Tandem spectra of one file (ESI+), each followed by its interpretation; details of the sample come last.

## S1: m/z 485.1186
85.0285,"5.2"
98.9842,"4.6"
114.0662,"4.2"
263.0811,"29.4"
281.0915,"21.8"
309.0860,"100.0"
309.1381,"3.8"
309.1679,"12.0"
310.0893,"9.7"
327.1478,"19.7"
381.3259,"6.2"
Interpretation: C23H21N2O10+; most likely C23H20N2O10 as [M+H]+. No structure assigned. Eluted at 212 s.
Candidates for C23H20N2O10 [M+H]+, with the chance of each: O=C(OC1OC(C(=O)O)C(O)C(O)C1O)c1cc2c([nH]c3ccccc32)c(-c2ccc(CO)o2)n1 (in silico): 13% | O=C(O)c1cc2c3ccccc3n(C3OC(C(=O)O)C(O)C(O)C3O)c2c(-c2ccc(CO)o2)n1 (in silico): 3% | something else: 84%
Peak formulas, by exact mass: m/z 85.0285 C4H5O2+ | m/z 263.0811 C16H11N2O2+ | m/z 281.0915 C16H13N2O3+ | m/z 309.0860 C17H13N2O4+ (C6H8O6 lost)

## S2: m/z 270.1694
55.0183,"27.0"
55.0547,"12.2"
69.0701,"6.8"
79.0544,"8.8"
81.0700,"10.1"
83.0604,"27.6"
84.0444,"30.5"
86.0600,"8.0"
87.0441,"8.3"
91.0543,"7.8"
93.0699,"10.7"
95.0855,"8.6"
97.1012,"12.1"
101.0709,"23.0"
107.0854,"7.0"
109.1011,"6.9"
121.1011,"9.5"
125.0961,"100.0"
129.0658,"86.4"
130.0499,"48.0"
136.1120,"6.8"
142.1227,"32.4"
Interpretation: Ion formula probably C14H24NO4+. Eluted at 214 s.
Peak formulas, by exact mass: m/z 55.0183 C3H3O+ | m/z 55.0547 C4H7+ | m/z 69.0701 C5H9+ | m/z 79.0544 C6H7+ (C8H17NO4 lost) | m/z 81.0700 C6H9+ (C8H15NO4 lost) | m/z 84.0444 C4H6NO+ (C10H18O3 lost) | m/z 86.0600 C4H8NO+ (C10H16O3 lost) | m/z 87.0441 C4H7O2+ (C10H17NO2 lost) | m/z 91.0543 C7H7+ (C7H17NO4 lost) | m/z 93.0699 C7H9+ (C7H15NO4 lost) | m/z 95.0855 C7H11+ (C7H13NO4 lost) | m/z 97.1012 C7H13+ (C7H11NO4 lost) | m/z 107.0854 C8H11+ (C6H13NO4 lost) | m/z 109.1011 C8H13+ (C6H11NO4 lost) | m/z 121.1011 C9H13+ (C5H11NO4 lost) | m/z 125.0961 C8H13O+ (C6H11NO3 lost) | m/z 130.0499 C5H8NO3+ (C9H16O lost) | m/z 136.1120 C9H14N+ (C5H10O4 lost) | m/z 142.1227 C8H16NO+ (C6H8O3 lost)

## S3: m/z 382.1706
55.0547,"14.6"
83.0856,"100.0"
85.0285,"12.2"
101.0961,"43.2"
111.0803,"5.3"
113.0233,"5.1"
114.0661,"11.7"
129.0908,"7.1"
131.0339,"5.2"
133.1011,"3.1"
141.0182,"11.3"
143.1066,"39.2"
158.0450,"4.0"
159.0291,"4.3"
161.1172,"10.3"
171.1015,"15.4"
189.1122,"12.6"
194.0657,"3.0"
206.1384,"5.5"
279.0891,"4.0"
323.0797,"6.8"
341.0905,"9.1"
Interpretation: Tentative formulas, best first: C15H28NO10+ (score 0.75, explains 84%). The first would be C15H24O10 as [M+NH4]+. Under C15H28NO10+: peaks explained: 206.1384 C9H20NO4+, 189.1122 C9H17O4+, 171.1015 C9H15O3+, 161.1172 C8H17O3+, 159.0291 C6H7O5+, 158.0450 C6H8NO4+, 143.1066 C8H15O2+, 141.0182 C6H5O4+, 131.0339 C5H7O4+, 129.0908 C7H13O2+, 113.0233 C5H5O3+, 111.0803 C7H11O+, 101.0961 C6H13O+, 85.0285 C4H5O2+, 83.0856 C6H11+, 55.0547 C4H7+. Eluted at 215 s.

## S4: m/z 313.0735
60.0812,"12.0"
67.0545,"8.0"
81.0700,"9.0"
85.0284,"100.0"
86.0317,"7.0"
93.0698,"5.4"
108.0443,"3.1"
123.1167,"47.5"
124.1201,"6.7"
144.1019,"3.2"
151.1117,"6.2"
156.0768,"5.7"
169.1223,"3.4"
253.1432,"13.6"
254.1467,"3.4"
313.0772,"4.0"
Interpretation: Low-mass fragments fit 156.0768 C6H10N3O2+, 151.1117 C10H15O+, 123.1167 C9H15+, 93.0698 C7H9+, 85.0284 C4H5O2+, 81.0700 C6H9+, 67.0545 C5H7+, 60.0812 C3H10N+. Often a marker: 85.0284 (the acylcarnitine marker); isomers are possible. Eluted at 217 s.

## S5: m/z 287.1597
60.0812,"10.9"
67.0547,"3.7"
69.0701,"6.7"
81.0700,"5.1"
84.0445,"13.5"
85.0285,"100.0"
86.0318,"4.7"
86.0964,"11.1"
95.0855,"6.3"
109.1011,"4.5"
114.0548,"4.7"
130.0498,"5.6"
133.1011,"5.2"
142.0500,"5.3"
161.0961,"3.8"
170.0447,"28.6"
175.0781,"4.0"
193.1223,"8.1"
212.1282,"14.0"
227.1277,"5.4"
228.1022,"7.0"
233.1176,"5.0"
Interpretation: Neutral losses: C2H5NO2 to 212.1282. Low-mass fragments fit 142.0500 C6H8NO3+, 130.0498 C5H8NO3+, 95.0855 C7H11+, 86.0964 C5H12N+, 85.0285 C4H5O2+, 84.0445 C4H6NO+, 81.0700 C6H9+, 69.0701 C5H9+, 60.0812 C3H10N+. Often a marker: 85.0285 (the acylcarnitine marker); isomers are possible. Tentative formulas, best first: C13H23N2O5+ (score 0.44, explains 85%). Eluted at 217 s.

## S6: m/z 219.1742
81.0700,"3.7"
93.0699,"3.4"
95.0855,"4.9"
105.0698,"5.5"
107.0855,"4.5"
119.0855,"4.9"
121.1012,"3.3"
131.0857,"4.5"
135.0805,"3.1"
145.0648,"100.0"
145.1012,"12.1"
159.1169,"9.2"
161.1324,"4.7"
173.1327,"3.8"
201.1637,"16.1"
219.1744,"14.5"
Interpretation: The ion is C15H23O+. Some main peaks are unassigned, so the spectrum may be mixed. Eluted at 218 s.

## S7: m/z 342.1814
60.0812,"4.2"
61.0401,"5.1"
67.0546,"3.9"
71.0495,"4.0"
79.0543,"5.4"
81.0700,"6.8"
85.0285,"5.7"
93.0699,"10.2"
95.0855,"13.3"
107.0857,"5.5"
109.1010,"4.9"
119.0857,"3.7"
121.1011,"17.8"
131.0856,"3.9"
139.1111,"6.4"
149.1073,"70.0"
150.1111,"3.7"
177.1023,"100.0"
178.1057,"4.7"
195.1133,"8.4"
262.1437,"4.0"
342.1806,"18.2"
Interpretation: Low-mass fragments fit 149.1073 C9H13N2+, 121.1011 C9H13+, 107.0857 C8H11+, 95.0855 C7H11+, 93.0699 C7H9+, 85.0285 C4H5O2+, 81.0700 C6H9+, 79.0543 C6H7+. Tentative formulas, best first: C19H24N3O3+ (score 0.50, explains 93%). Eluted at 221 s.

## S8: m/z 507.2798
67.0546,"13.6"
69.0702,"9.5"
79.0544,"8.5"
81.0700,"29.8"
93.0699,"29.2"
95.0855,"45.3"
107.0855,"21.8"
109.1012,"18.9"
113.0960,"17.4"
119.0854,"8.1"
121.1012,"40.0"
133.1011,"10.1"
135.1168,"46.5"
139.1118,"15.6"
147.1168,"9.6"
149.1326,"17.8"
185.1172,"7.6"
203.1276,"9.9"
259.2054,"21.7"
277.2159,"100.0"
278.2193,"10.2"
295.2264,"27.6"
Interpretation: C24H43O11+; most likely C24H42O11 as [M+H]+. No structure assigned. Eluted at 224 s.
Peak formulas, by exact mass: m/z 67.0546 C5H7+ | m/z 69.0702 C5H9+ | m/z 79.0544 C6H7+ | m/z 81.0700 C6H9+ | m/z 93.0699 C7H9+ | m/z 95.0855 C7H11+ | m/z 107.0855 C8H11+ | m/z 109.1012 C8H13+ | m/z 113.0960 C7H13O+ | m/z 119.0854 C9H11+ | m/z 121.1012 C9H13+ | m/z 133.1011 C10H13+ | m/z 135.1168 C10H15+ | m/z 139.1118 C9H15O+ | m/z 147.1168 C11H15+ | m/z 149.1326 C11H17+ | m/z 185.1172 C10H17O3+ | m/z 203.1276 C10H19O4+ | m/z 259.2054 C18H27O+ | m/z 277.2159 C18H29O2+ | m/z 295.2264 C18H31O3+

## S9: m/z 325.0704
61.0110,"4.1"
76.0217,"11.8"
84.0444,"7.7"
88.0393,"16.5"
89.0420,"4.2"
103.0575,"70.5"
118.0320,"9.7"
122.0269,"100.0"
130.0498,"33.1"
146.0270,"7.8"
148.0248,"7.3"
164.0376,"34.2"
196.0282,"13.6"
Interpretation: Tentatively CSCCCCNC(=S)SCC(NC(C)=O)C(=O)O (C11H20N2O3S3, [M+H]+). Class: Carboxylic acids and derivatives. Eluted at 226 s.
Candidates for C11H20N2O3S3 [M+H]+, with the chance of each: CSCCCCNC(=S)SCC(NC(C)=O)C(=O)O: 64% | something else: 36%
Peak formulas, by exact mass: m/z 61.0110 C2H5S+ | m/z 76.0217 C2H6NS+ | m/z 84.0444 C4H6NO+ | m/z 88.0393 C3H6NO2+ | m/z 103.0575 C5H11S+ | m/z 118.0320 C4H8NOS+ | m/z 122.0269 C3H8NO2S+ | m/z 130.0498 C5H8NO3+ (C6H13NS3 lost) | m/z 146.0270 C5H8NO2S+ (C6H13NOS2 lost) | m/z 148.0248 C5H10NS2+ (C6H11NO3S lost) | m/z 164.0376 C5H10NO3S+ (C6H11NS2 lost) | m/z 196.0282 C6H14NS3+ (C5H7NO3 lost)

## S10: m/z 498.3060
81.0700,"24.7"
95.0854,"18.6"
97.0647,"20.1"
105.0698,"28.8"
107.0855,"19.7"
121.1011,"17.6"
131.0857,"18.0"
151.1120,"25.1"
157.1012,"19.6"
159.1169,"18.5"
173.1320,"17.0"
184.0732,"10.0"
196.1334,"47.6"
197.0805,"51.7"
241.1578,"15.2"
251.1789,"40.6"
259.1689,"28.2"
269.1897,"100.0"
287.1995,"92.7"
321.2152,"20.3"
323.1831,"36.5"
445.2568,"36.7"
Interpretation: Ion formula probably C26H44NO8+. Eluted at 229 s.
Peak formulas, by exact mass: m/z 81.0700 C6H9+ | m/z 95.0854 C7H11+ | m/z 97.0647 C6H9O+ | m/z 105.0698 C8H9+ | m/z 107.0855 C8H11+ | m/z 121.1011 C9H13+ | m/z 131.0857 C10H11+ | m/z 151.1120 C10H15O+ | m/z 157.1012 C12H13+ | m/z 159.1169 C12H15+ | m/z 173.1320 C13H17+ | m/z 184.0732 C9H12O4+• | m/z 196.1334 C11H18NO2+ | m/z 197.0805 C10H13O4+ | m/z 241.1578 C17H21O+ | m/z 251.1789 C19H23+ | m/z 259.1689 C17H23O2+ | m/z 269.1897 C19H25O+ | m/z 287.1995 C19H27O2+ | m/z 445.2568 C26H37O6+ (2 H2O + NH3 lost)

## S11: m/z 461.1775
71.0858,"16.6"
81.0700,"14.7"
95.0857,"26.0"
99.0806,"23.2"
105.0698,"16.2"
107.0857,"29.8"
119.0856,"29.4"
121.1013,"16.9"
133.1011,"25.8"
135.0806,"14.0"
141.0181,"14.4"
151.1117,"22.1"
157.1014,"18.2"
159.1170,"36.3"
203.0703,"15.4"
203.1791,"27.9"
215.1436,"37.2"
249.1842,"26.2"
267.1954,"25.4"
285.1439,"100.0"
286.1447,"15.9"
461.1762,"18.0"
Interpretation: Ion formula probably C22H30NaO9+. A better scan would help confirm this. Eluted at 233 s.
Peak formulas, by exact mass: m/z 71.0858 C5H11+ | m/z 81.0700 C6H9+ | m/z 95.0857 C7H11+ | m/z 99.0806 C6H11O+ | m/z 105.0698 C8H9+ | m/z 107.0857 C8H11+ | m/z 119.0856 C9H11+ | m/z 121.1013 C9H13+ | m/z 133.1011 C10H13+ | m/z 135.0806 C9H11O+ | m/z 141.0181 C6H5O4+ | m/z 151.1117 C10H15O+ | m/z 157.1014 C12H13+ | m/z 159.1170 C12H15+ | m/z 203.0703 C12H11O3+ | m/z 203.1791 C15H23+ | m/z 215.1436 C15H19O+ | m/z 249.1842 C16H25O2+ | m/z 267.1954 C16H27O3+ (C6H3NaO6 lost) | m/z 461.1762 precursor

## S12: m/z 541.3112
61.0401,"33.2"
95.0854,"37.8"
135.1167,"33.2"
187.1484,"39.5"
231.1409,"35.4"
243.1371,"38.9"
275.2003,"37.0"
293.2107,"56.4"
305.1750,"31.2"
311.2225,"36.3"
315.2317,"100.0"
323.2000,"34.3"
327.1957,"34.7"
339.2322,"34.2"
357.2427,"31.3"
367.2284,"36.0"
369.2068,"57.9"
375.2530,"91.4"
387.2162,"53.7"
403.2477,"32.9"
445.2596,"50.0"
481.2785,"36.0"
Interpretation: Ion formula probably C27H45N2O9+. This ion alone may not settle the call. Eluted at 233 s.
Peak formulas, by exact mass: m/z 95.0854 C7H11+ | m/z 135.1167 C10H15+ | m/z 187.1484 C14H19+ | m/z 243.1371 C16H19O2+ | m/z 275.2003 C18H27O2+ | m/z 293.2107 C18H29O3+ | m/z 305.1750 C18H25O4+ | m/z 311.2225 C18H31O4+ | m/z 315.2317 C21H31O2+ | m/z 357.2427 C23H33O3+ (C4H12N2O6 lost) | m/z 367.2284 C24H31O3+ (C3H14N2O6 lost) | m/z 375.2530 C23H35O4+ (C4H10N2O5 lost) | m/z 403.2477 C24H35O5+ (C3H10N2O4 lost) | m/z 445.2596 C26H37O6+ (CH8N2O3 lost) | m/z 481.2785 C26H41O8+ (CH4N2O lost)

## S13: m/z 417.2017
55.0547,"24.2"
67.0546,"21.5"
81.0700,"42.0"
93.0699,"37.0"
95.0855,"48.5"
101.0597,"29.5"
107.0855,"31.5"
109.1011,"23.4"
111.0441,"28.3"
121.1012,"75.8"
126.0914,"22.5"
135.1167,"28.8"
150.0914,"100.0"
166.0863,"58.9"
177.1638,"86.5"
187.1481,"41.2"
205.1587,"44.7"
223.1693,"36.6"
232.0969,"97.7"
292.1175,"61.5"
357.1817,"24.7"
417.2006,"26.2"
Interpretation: Neutral losses: C2H4O2 to 357.1817. Tentative formulas, best first: C22H29N2O6+ (score 0.61, explains 100%). The first would be C22H28N2O6 as [M+H]+. Under C22H29N2O6+: main product ions: 357.1817 C20H25N2O4+, 292.1175 C15H18NO5+, 232.0969 C13H14NO3+, 223.1693 C14H23O2+, 205.1587 C14H21O+, 187.1481 C14H19+, 177.1638 C13H21+, 166.0863 C9H12NO2+, 150.0914 C9H12NO+, 135.1167 C10H15+, 126.0914 C7H12NO+, 121.1012 C9H13+, 111.0441 C6H7O2+, 109.1011 C8H13+, 107.0855 C8H11+, 101.0597 C5H9O2+, 95.0855 C7H11+, 93.0699 C7H9+, 81.0700 C6H9+, 67.0546 C5H7+, 55.0547 C4H7+. Eluted at 237 s.

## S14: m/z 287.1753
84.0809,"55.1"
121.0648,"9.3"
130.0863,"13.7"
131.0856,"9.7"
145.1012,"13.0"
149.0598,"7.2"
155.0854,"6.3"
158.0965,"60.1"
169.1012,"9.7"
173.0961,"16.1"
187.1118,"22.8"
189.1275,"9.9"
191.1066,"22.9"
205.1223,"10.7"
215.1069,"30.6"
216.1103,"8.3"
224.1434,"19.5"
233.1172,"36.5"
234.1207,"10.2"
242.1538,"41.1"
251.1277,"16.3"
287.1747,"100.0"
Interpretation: Ion formula probably C17H23N2O2+. Eluted at 238 s.
Peak formulas, by exact mass: m/z 84.0809 C5H10N+ | m/z 121.0648 C8H9O+ (C9H14N2O lost) | m/z 130.0863 C6H12NO2+ (C11H11N lost) | m/z 131.0856 C10H11+ (C7H12N2O2 lost) | m/z 145.1012 C11H13+ (C6H10N2O2 lost) | m/z 149.0598 C9H9O2+ (C8H14N2 lost) | m/z 155.0854 C12H11+ (C5H12N2O2 lost) | m/z 158.0965 C11H12N+ (C6H11NO2 lost) | m/z 169.1012 C13H13+ (C4H10N2O2 lost) | m/z 173.0961 C12H13O+ (C5H10N2O lost) | m/z 187.1118 C13H15O+ (C4H8N2O lost) | m/z 189.1275 C13H17O+ (C4H6N2O lost) | m/z 191.1066 C12H15O2+ (C5H8N2 lost) | m/z 205.1223 C13H17O2+ (C4H6N2 lost) | m/z 215.1069 C14H15O2+ (C3H8N2 lost) | m/z 224.1434 C16H18N+ (CH5NO2 lost) | m/z 242.1538 C16H20NO+ (CH3NO lost) | m/z 287.1747 precursor

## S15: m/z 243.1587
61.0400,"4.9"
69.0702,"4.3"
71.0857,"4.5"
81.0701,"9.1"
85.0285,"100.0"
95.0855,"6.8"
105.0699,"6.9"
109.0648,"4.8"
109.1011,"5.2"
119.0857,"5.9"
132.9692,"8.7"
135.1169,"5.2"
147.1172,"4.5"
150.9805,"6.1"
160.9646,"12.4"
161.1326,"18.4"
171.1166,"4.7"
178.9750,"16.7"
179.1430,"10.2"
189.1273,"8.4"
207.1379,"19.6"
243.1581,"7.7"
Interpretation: C13H23O4+; most likely C13H22O4 as [M+H]+. No structure assigned. Eluted at 244 s.
Peak formulas, by exact mass: m/z 69.0702 C5H9+ (C8H14O4 lost) | m/z 71.0857 C5H11+ (C8H12O4 lost) | m/z 81.0701 C6H9+ (C7H14O4 lost) | m/z 85.0285 C4H5O2+ (C9H18O2 lost) | m/z 95.0855 C7H11+ (C6H12O4 lost) | m/z 105.0699 C8H9+ (C5H14O4 lost) | m/z 109.0648 C7H9O+ (C6H14O3 lost) | m/z 109.1011 C8H13+ (C5H10O4 lost) | m/z 119.0857 C9H11+ (C4H12O4 lost) | m/z 135.1169 C10H15+ (C3H8O4 lost) | m/z 147.1172 C11H15+ (C2H8O4 lost) | m/z 161.1326 C12H17+ (CH6O4 lost) | m/z 171.1166 C13H15+ (H8O4 lost) | m/z 179.1430 C12H19O+ (CH2O2 + H2O lost) | m/z 189.1273 C13H17O+ (3 H2O lost) | m/z 207.1379 C13H19O2+ (2 H2O lost) | m/z 243.1581 precursor

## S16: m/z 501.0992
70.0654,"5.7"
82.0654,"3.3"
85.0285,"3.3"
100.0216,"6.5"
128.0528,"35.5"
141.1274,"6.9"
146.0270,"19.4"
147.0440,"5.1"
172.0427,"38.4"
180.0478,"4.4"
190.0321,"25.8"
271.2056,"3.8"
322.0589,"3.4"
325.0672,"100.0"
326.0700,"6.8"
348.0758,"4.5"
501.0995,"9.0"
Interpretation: Ion formula probably C20H25N2O9S2+. Eluted at 244 s.
Peak formulas, by exact mass: m/z 70.0654 C4H8N+ | m/z 100.0216 C4H6NS+ | m/z 128.0528 C6H10NS+ | m/z 141.1274 C9H17O+ | m/z 146.0270 C5H8NO2S+ | m/z 147.0440 C9H7O2+ | m/z 172.0427 C7H10NO2S+ | m/z 180.0478 C9H10NOS+ | m/z 190.0321 C10H8NOS+ | m/z 325.0672 C14H17N2O3S2+ (C6H8O6 lost) | m/z 348.0758 C13H18NO8S+ (C7H7NOS lost) | m/z 501.0995 precursor

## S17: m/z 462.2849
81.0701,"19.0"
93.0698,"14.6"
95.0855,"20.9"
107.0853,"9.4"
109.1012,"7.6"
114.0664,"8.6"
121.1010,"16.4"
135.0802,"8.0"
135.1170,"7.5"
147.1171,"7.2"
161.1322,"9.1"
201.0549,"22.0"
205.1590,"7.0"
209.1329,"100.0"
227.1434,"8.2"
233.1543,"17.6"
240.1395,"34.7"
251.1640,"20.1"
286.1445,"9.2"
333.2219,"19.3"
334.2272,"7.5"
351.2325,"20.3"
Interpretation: Low-mass fragments fit 161.1322 C12H17+, 147.1171 C11H15+, 135.1170 C10H15+, 121.1010 C9H13+, 109.1012 C8H13+, 107.0853 C8H11+, 95.0855 C7H11+, 93.0698 C7H9+, 81.0701 C6H9+. Eluted at 244 s.

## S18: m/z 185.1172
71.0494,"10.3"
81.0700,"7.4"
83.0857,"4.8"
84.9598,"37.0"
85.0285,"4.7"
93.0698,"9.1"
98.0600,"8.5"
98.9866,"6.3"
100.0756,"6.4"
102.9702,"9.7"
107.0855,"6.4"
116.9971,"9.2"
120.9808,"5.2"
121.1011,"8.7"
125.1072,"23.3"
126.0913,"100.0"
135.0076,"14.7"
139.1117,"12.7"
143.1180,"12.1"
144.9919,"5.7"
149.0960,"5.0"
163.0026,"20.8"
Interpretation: Ion formula probably C10H17O3+. Some main peaks are unassigned, so the spectrum may be mixed. Eluted at 246 s.

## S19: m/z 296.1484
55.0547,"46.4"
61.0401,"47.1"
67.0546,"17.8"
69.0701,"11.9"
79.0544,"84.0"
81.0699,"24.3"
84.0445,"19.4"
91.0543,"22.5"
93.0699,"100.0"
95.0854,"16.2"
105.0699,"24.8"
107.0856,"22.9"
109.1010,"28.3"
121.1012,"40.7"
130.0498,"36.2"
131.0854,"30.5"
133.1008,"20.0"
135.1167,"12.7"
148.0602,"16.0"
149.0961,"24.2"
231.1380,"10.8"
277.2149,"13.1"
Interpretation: C15H22NO5+; most likely C15H21NO5 as [M+H]+. No structure assigned. Class: Carboxylic acids and derivatives. Eluted at 249 s.
Peak formulas, by exact mass: m/z 55.0547 C4H7+ | m/z 67.0546 C5H7+ | m/z 69.0701 C5H9+ | m/z 79.0544 C6H7+ | m/z 81.0699 C6H9+ | m/z 84.0445 C4H6NO+ | m/z 91.0543 C7H7+ | m/z 93.0699 C7H9+ | m/z 95.0854 C7H11+ | m/z 105.0699 C8H9+ (C7H13NO5 lost) | m/z 107.0856 C8H11+ (C7H11NO5 lost) | m/z 109.1010 C8H13+ (C7H9NO5 lost) | m/z 121.1012 C9H13+ (C6H9NO5 lost) | m/z 130.0498 C5H8NO3+ (C10H14O2 lost) | m/z 131.0854 C10H11+ (C5H11NO5 lost) | m/z 133.1008 C10H13+ (C5H9NO5 lost) | m/z 135.1167 C10H15+ (C5H7NO5 lost) | m/z 148.0602 C5H10NO4+ (C10H12O lost) | m/z 149.0961 C10H13O+ (C5H9NO4 lost)

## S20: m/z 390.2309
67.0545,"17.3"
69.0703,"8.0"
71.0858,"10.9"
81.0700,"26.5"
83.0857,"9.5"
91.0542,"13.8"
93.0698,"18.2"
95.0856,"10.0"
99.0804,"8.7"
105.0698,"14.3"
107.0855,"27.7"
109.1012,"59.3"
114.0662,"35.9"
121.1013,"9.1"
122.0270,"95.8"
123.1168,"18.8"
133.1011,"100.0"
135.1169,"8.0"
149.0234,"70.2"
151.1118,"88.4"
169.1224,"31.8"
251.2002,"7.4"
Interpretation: Ion formula probably C19H36NO5S+. This ion alone may not settle the call. Eluted at 251 s.
Peak formulas, by exact mass: m/z 67.0545 C5H7+ | m/z 69.0703 C5H9+ | m/z 71.0858 C5H11+ | m/z 81.0700 C6H9+ | m/z 83.0857 C6H11+ | m/z 91.0542 C7H7+ | m/z 93.0698 C7H9+ | m/z 95.0856 C7H11+ | m/z 99.0804 C6H11O+ | m/z 105.0698 C8H9+ | m/z 107.0855 C8H11+ | m/z 109.1012 C8H13+ | m/z 121.1013 C9H13+ | m/z 122.0270 C3H8NO2S+ | m/z 123.1168 C9H15+ | m/z 133.1011 C10H13+ | m/z 135.1169 C10H15+ | m/z 149.0234 C8H5O3+ | m/z 151.1118 C10H15O+ | m/z 169.1224 C10H17O2+ | m/z 251.2002 C16H27O2+ (C3H9NO3S lost)

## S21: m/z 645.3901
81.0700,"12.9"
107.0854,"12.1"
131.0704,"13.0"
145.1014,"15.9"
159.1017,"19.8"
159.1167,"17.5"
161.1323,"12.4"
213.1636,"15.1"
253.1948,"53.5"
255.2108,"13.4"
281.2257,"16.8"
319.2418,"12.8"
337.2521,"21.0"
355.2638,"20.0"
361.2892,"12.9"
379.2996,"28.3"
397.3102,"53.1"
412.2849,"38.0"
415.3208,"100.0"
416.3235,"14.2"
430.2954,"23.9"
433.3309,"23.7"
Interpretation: Low-mass fragments fit 161.1323 C12H17+, 159.1167 C12H15+, 159.1017 C8H15O3+, 145.1014 C11H13+, 131.0704 C6H11O3+, 107.0854 C8H11+, 81.0700 C6H9+. Eluted at 252 s.

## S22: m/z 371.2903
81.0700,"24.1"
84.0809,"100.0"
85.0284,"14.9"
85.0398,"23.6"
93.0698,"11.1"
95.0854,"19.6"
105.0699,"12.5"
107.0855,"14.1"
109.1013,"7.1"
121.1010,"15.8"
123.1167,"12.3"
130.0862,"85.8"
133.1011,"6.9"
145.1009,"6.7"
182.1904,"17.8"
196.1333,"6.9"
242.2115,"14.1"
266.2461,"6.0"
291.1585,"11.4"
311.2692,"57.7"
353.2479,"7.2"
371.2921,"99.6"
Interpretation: C20H39N2O4+; most likely C20H38N2O4 as [M+H]+. No structure assigned. Class: Carboxylic acids and derivatives. Eluted at 253 s.
Peak formulas, by exact mass: m/z 81.0700 C6H9+ | m/z 84.0809 C5H10N+ | m/z 85.0284 C4H5O2+ | m/z 85.0398 C3H5N2O+ | m/z 93.0698 C7H9+ | m/z 95.0854 C7H11+ | m/z 105.0699 C8H9+ | m/z 107.0855 C8H11+ | m/z 109.1013 C8H13+ | m/z 121.1010 C9H13+ | m/z 123.1167 C9H15+ | m/z 130.0862 C6H12NO2+ | m/z 133.1011 C10H13+ | m/z 145.1009 C11H13+ | m/z 182.1904 C12H24N+ (C8H15NO4 lost) | m/z 196.1333 C11H18NO2+ (C9H21NO2 lost) | m/z 242.2115 C14H28NO2+ (C6H11NO2 lost) | m/z 311.2692 C18H35N2O2+ (C2H4O2 lost) | m/z 371.2921 precursor

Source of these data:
Source: Homo sapiens
MS platform: Q Exactive
Sample: method: C18 RP-UHPLC, positive mode, Q Exactive; material: urine
Title: IIN - Seed Urine Data
Keywords: Urine, Diabetes, Human
Accession: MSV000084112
